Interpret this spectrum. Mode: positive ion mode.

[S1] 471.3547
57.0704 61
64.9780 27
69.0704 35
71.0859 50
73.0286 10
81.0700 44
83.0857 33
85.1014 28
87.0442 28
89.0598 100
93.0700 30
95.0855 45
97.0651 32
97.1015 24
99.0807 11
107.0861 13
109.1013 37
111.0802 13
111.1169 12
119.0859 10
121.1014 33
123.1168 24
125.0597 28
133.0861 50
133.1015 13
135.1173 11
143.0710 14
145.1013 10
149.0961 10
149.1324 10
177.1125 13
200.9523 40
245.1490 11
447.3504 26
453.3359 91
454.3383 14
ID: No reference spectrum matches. No formula scored well. Small ions: 149.1324 C11H17+, 145.1013 C11H13+, 143.0710 C7H11O3+, 135.1173 C10H15+, 133.1015 C10H13+, 133.0861 C6H13O3+, 123.1168 C9H15+, 121.1014 C9H13+, 119.0859 C9H11+, 111.1169 C8H15+, 109.1013 C8H13+, 107.0861 C8H11+, 99.0807 C6H11O+, 97.1015 C7H13+, 97.0651 C6H9O+, 95.0855 C7H11+, 93.0700 C7H9+, 89.0598 C4H9O2+, 87.0442 C4H7O2+, 85.1014 C6H13+, 83.0857 C6H11+, 81.0700 C6H9+, 73.0286 C3H5O2+, 71.0859 C5H11+, 69.0704 C5H9+, 57.0704 C4H9+. RT = 4.9 min

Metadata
Organism: Homo sapiens
Instrument: Q Exactive
Method: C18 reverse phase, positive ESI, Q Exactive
Material: oral cavity swab
Time: day 3
Extract: ethanol-water (9:1)
Accession: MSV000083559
